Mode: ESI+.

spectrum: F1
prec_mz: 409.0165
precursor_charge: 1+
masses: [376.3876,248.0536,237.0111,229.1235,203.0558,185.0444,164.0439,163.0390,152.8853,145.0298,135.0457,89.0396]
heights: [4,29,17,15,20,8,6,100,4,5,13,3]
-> Best ion formula, uncertain: C15H14KO11+. This ion alone may not settle the call. Estimated probability 0.64. Eluted at 1.7 min.
Peaks: m/z 248.0536 C9H12O8+•; m/z 203.0558 C8H11O6+; m/z 185.0444 C8H9O5+; m/z 163.0390 C9H7O3+

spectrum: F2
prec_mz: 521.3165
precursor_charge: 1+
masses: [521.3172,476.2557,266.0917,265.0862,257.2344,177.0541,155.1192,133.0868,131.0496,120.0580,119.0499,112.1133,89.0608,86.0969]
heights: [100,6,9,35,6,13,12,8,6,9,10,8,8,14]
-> Fragments with one fitting formula: 133.0868 C6H13O3+, 86.0969 C5H12N+. Possible markers: 133.0868 (polyethylene glycol unit), 86.0969 (leucine or isoleucine immonium). Eluted at 2.1 min.

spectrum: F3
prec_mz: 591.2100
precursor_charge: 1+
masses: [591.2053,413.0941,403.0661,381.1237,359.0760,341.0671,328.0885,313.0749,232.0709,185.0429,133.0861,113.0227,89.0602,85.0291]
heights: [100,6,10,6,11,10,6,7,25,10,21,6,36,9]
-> Fragments with one fitting formula: 113.0227 C5H5O3+, 89.0602 C4H9O2+, 85.0291 C4H5O2+. Possible markers: 89.0602 (polyethylene glycol unit). Eluted at 2.5 min.

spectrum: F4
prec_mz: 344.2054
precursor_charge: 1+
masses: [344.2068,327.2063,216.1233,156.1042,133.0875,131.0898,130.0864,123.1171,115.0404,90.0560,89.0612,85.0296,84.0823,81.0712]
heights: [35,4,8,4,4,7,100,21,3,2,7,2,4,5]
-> Fragments with one fitting formula: 123.1171 C9H15+. Ranked ion formulas (unconfirmed): C17H30NO6+ 0.19. Eluted at 2.0 min.

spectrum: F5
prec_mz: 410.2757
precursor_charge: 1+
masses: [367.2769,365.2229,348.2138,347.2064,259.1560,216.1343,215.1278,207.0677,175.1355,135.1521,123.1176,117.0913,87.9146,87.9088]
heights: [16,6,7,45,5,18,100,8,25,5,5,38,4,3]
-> Best ion formula, uncertain: C19H40NO8+. Estimated probability 0.87. Eluted at 3.2 min.
Peaks: m/z 347.2064 C17H31O7+; m/z 215.1278 C11H19O4+; m/z 175.1355 C12H17N+•; m/z 123.1176 C9H15+; m/z 117.0913 C6H13O2+

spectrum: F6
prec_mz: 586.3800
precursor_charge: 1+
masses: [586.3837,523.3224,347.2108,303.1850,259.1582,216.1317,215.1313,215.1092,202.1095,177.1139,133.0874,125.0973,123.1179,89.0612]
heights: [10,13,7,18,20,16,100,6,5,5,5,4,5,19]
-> Best ion formula, uncertain: C27H56NO12+. The call may need more than this one scan. Estimated probability 0.76. Eluted at 3.5 min.
Peaks: m/z 586.3837 precursor; m/z 303.1850 C18H25NO3+•; m/z 259.1582 C16H21NO2+•; m/z 215.1313 C14H17NO+•; m/z 125.0973 C8H13O+; m/z 123.1179 C9H15+

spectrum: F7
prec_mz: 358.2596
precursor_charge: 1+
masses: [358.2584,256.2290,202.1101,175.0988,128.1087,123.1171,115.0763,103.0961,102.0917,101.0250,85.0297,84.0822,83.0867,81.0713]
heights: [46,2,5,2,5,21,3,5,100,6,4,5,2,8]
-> Best ion formula, uncertain: C19H36NO5+. This scan alone may not settle the call. Estimated probability 0.78. Eluted at 3.0 min.
Peaks: m/z 358.2584 precursor; m/z 123.1171 C9H15+; m/z 102.0917 C5H12NO+

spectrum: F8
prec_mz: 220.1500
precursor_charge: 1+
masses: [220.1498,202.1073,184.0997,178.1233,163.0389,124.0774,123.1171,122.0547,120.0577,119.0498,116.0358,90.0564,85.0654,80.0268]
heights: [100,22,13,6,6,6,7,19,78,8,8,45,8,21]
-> Fragments with one fitting formula: 85.0654 C5H9O+. Eluted at 0.6 min.

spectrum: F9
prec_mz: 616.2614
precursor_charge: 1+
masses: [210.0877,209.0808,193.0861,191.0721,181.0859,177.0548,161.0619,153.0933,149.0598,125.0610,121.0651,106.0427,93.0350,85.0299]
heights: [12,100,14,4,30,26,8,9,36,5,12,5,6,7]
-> [M+NH4]+ of C28H38O14; a weak lead is COc1cc(C(O)C(COC2OC(CO)C(O)C(O)C2O)Oc2c(OC)cc(C=CCO)cc2OC)cc(OC)c1O or something close to it. Estimated probability 0.52. Eluted at 2.4 min.
Peaks: m/z 209.0808 C11H13O4+; m/z 193.0861 C11H13O3+; m/z 181.0859 C10H13O3+; m/z 177.0548 C10H9O3+; m/z 149.0598 C9H9O2+; m/z 125.0610 C7H9O2+; m/z 121.0651 C8H9O+
Chance of each structure for C28H38O14 [M+NH4]+: COc1cc(C(O)C(COC2OC(CO)C(O)C(O)C2O)Oc2c(OC)cc(C=CCO)cc2OC)cc(OC)c1O 0.07; COc1cc(C=CCO)cc(OC)c1OC(CO)C(O)c1cc(OC)c(OC2OC(CO)C(O)C(O)C2O)c(OC)c1 0.04; COc1cc(C(O)C(COC2C(O)OC(CO)C(O)C2O)Oc2c(OC)cc(C=CCO)cc2OC)cc(OC)c1O 0.03; something else 0.86

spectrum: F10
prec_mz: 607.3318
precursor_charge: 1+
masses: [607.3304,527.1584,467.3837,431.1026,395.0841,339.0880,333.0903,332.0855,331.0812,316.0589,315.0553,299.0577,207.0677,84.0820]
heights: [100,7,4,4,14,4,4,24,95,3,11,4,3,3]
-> Best ion formula, uncertain: C29H51O13+. This ion alone may not settle the call. Estimated probability 0.56. Eluted at 3.5 min.
Peaks: m/z 607.3304 precursor; m/z 395.0841 C14H19O13+; m/z 331.0812 C17H15O7+; m/z 315.0553 C9H15O12+

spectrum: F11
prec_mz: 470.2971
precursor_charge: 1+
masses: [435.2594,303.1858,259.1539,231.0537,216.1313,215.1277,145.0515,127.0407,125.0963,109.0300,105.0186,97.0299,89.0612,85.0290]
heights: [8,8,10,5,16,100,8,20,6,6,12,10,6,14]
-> Likely formula C21H40O10 ([M+NH4]+, ion C21H44NO10+). This scan alone may not settle the call. Estimated probability 0.87. Eluted at 3.3 min.
Peaks: m/z 435.2594 C21H39O9+; m/z 215.1277 C11H19O4+; m/z 125.0963 C8H13O+; m/z 105.0186 C3H5O4+; m/z 85.0290 C4H5O2+
Chance of each structure for C21H40O10 [M+NH4]+: O=C(O)CCCCCCCC(=O)OCCOCCOCCOCCOCCOCCO (in silico) 0.17; something else 0.83

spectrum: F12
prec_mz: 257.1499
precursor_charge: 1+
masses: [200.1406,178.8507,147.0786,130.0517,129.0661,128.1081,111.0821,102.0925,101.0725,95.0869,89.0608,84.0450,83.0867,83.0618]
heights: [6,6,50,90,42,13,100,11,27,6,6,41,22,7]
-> Best ion formula, uncertain: C12H21N2O4+. The call may need more than this one scan. Eluted at 1.5 min.

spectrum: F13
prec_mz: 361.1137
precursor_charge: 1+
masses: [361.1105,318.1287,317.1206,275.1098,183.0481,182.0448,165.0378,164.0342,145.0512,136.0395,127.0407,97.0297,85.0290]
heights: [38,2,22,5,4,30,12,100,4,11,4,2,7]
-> Best ion formula, uncertain: C15H21O10+. The call may need more than this one scan. Some main peaks are unassigned, so the spectrum may be mixed. Eluted at 0.7 min.

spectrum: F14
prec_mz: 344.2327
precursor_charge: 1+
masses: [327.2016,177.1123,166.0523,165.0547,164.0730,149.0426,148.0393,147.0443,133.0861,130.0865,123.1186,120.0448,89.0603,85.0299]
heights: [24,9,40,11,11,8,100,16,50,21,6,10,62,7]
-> Best ion formula, uncertain: C18H31N3NaO2+. Estimated probability 0.65. Eluted at 1.7 min.
Peaks: m/z 148.0393 C8H6NO2+; m/z 147.0443 C9H7O2+; m/z 130.0865 C6H12NO2+; m/z 120.0448 C7H6NO+

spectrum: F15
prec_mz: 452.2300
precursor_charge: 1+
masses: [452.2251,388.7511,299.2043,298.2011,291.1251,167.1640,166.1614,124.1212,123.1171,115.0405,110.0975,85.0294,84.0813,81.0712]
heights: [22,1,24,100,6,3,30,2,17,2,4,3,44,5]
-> Fragments with one fitting formula: 123.1171 C9H15+, 84.0813 C5H10N+. Possible markers: 84.0813 (lysine or pipecolate immonium). Eluted at 2.6 min.

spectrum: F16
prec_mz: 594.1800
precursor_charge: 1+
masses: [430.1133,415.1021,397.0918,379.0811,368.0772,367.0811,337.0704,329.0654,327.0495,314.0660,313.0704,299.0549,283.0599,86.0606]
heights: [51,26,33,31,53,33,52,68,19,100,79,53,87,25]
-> Likely formula C27H31NO14 ([M+H]+, ion C27H32NO14+). Estimated probability 0.89. Eluted at 2.2 min.
Peaks: m/z 430.1133 C21H20NO9+; m/z 415.1021 C21H19O9+; m/z 397.0918 C21H17O8+; m/z 368.0772 C19H14NO7+; m/z 367.0811 C20H15O7+; m/z 337.0704 C19H13O6+; m/z 329.0654 C17H13O7+; m/z 327.0495 C17H11O7+; m/z 314.0660 C16H12NO6+; m/z 313.0704 C17H13O6+; m/z 299.0549 C16H11O6+; m/z 283.0599 C16H11O5+; m/z 86.0606 C4H8NO+

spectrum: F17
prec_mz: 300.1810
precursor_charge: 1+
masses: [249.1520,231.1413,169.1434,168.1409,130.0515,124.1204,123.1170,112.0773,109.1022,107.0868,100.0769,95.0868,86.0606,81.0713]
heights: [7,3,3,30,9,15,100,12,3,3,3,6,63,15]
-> Fragments with one fitting formula: 123.1170 C9H15+, 86.0606 C4H8NO+. Eluted at 3.6 min.

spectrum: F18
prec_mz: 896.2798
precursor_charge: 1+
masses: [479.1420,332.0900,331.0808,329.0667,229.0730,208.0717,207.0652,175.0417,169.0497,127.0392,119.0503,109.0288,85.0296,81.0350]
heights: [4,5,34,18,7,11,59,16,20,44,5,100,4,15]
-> Fragments with one fitting formula: 127.0392 C6H7O3+, 109.0288 C6H5O2+. Eluted at 3.7 min.

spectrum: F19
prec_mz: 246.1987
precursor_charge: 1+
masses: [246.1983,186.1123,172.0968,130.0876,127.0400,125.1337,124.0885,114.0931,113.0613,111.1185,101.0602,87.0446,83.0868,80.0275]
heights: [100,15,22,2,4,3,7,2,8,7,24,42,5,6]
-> Unassigned. Eluted at 3.2 min.

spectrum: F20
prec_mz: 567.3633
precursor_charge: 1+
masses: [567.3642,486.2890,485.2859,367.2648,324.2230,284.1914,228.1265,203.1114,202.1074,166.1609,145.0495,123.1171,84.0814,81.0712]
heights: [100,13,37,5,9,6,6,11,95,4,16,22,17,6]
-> Likely formula C30H50N2O8 ([M+H]+, ion C30H51N2O8+). Estimated probability 0.89. Eluted at 2.1 min.
Peaks: m/z 567.3642 precursor; m/z 485.2859 C24H41N2O8+; m/z 202.1074 C9H16NO4+; m/z 145.0495 C6H9O4+; m/z 123.1171 C9H15+; m/z 84.0814 C5H10N+

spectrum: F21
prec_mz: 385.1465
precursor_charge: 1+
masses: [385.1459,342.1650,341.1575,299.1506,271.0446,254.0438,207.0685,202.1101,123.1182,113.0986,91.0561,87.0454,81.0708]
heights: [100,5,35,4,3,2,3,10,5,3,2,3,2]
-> Best ion formula, uncertain: C16H26NaO9+. Estimated probability 0.57. Eluted at 3.0 min.
Peaks: m/z 385.1459 precursor; m/z 341.1575 C15H26NaO7+; m/z 299.1506 C15H23O6+; m/z 81.0708 C6H9+

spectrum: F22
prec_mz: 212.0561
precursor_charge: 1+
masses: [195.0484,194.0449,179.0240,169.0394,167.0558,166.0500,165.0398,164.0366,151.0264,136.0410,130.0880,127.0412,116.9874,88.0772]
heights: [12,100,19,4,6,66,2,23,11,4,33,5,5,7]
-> [M+H]+ of C9H9NO5; best candidate, uncertain: DIMBOA, COc1ccc2c(c1)OC(O)C(=O)N2O. This scan alone may not settle the call. Estimated probability 0.50. Eluted at 1.2 min.
Peaks: m/z 194.0449 C9H8NO4+; m/z 166.0500 C8H8NO3+; m/z 151.0264 C7H5NO3+•
Chance of each structure for C9H9NO5 [M+H]+: DIMBOA, COc1ccc2c(c1)OC(O)C(=O)N2O 0.50; N-hydroxy-N-(2-hydroxy-4-methoxyphenyl)-2-oxoacetamide, COc1ccc(N(O)C(=O)C=O)c(O)c1 0.04; something else 0.46

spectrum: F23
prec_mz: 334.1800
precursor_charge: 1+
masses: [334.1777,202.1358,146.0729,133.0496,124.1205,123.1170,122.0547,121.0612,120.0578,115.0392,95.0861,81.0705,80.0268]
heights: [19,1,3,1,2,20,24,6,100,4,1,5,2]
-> Likely formula C16H28ClNO4 ([M+H]+, ion C16H29ClNO4+). Estimated probability 0.76. Eluted at 2.2 min.
Peaks: m/z 334.1777 precursor; m/z 123.1170 C9H15+; m/z 120.0578 C5H11ClN+; m/z 81.0705 C6H9+
Chance of each structure for C16H28ClNO4 [M+H]+: CC1(C)CC(OC(=O)CCCC(=O)O)CC(C)(C)N1CCCl (in silico) 0.14; something else 0.86

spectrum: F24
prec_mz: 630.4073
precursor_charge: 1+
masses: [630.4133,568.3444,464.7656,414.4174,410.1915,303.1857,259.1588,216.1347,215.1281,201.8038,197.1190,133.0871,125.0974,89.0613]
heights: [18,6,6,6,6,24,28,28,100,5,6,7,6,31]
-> Fragments with one fitting formula: 133.0871 C6H13O3+. Eluted at 3.5 min.

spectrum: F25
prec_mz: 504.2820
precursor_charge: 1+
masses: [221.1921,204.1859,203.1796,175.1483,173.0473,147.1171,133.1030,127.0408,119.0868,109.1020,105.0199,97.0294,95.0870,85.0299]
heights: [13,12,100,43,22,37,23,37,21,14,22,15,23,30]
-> Fragments with one fitting formula: 147.1171 C11H15+, 109.1020 C8H13+, 97.0294 C5H5O2+. Eluted at 3.6 min.

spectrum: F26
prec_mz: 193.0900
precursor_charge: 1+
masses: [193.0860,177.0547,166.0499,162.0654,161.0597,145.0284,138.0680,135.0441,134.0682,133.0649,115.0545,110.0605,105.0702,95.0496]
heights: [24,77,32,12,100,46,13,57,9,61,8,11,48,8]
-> No confident match or formula. Eluted at 1.8 min.

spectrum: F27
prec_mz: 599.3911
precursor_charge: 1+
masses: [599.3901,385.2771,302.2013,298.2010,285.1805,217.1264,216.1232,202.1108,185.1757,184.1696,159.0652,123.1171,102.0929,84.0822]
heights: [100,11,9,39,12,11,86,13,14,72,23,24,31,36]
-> Best ion formula, uncertain: C31H55N2O9+. Estimated probability 0.67. Eluted at 2.1 min.
Peaks: m/z 599.3901 precursor; m/z 298.2010 C16H28NO4+; m/z 285.1805 C14H25N2O4+; m/z 216.1232 C10H18NO4+; m/z 202.1108 C12H14N2O+•; m/z 184.1696 C11H22NO+; m/z 159.0652 C7H11O4+; m/z 123.1171 C9H15+

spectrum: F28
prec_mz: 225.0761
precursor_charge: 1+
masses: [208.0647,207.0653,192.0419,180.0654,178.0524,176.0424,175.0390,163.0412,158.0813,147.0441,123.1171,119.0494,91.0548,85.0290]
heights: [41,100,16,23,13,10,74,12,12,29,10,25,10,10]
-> Likely Sinapic acid, COc1cc(C=CC(=O)O)cc(OC)c1O (C11H12O5, [M+H]+). Class: Cinnamic acids and derivatives. Estimated probability 0.81. Eluted at 1.8 min.
Peaks: m/z 207.0653 C11H11O4+; m/z 192.0419 C10H8O4+•; m/z 175.0390 C10H7O3+; m/z 147.0441 C9H7O2+ coumaroyl acylium; m/z 119.0494 C8H7O+; m/z 91.0548 C7H7+ benzyl/tropylium; m/z 85.0290 C4H5O2+
Chance of each structure for C11H12O5 [M+H]+: Sinapic acid, COc1cc(C=CC(=O)O)cc(OC)c1O 0.81; something else 0.19

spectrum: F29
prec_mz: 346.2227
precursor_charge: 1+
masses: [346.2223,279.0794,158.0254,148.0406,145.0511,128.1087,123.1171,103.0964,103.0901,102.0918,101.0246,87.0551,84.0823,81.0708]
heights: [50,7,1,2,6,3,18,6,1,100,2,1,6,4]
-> Best ion formula, uncertain: C17H32NO6+. The call may need more than this one scan. Estimated probability 0.82. Eluted at 1.2 min.
Peaks: m/z 346.2223 precursor; m/z 123.1171 C9H15+; m/z 102.0918 C5H12NO+; m/z 81.0708 C6H9+
Chance of each structure for C17H31NO6 [M+H]+: CC1(C)CC(O)CC(C)(C)N1CCOC(=O)CCC(=O)OCCO (in silico) 0.12; COC(=O)CC(OCCN1C(C)(C)CC(O)CC1(C)C)C(=O)OC 0.04; something else 0.84

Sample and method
Organism or sample type: Zea mays
MS platform: Q-Exactive
Health: infected
Method: Q-Exactive LC-MS/MS
Study: 3D-Maize I
